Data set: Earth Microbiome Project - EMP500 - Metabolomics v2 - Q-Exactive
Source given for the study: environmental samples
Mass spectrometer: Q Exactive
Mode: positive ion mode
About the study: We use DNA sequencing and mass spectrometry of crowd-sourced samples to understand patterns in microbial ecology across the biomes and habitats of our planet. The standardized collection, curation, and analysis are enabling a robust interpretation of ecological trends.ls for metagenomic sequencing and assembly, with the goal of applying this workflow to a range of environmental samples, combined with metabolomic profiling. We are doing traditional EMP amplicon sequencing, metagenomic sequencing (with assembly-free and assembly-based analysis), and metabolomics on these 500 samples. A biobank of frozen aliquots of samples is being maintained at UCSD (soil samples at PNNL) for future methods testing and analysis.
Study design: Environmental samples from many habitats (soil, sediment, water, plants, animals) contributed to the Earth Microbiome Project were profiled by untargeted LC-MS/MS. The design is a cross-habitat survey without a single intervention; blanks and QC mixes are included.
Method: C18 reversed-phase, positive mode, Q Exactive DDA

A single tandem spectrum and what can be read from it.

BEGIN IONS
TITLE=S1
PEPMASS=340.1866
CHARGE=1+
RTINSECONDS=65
340.1869 999 C16H26N3O5+ precursor
124.0868 749 C6H10N3+
96.0682 250
97.0760 209 C5H9N2+
109.0760 205 C6H9N2+
126.1025 163 C6H12N3+
170.0924 154 C7H12N3O2+
182.0928 88 C8H12N3O2+
215.0262 66
307.0211 61
199.8772 61
296.1970 61 C15H26N3O3+ loss of CO2
110.1078 58
279.7506 56
100.9075 55
END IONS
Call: Ion C16H26N3O5+, likely [M+H]+ of C16H25N3O5; structure open.
Possible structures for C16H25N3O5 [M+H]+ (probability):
- Cn1cncc1CC(NC(=O)CCCCCCCC(=O)O)C(=O)O (in silico) 0.11
- none of these 0.89
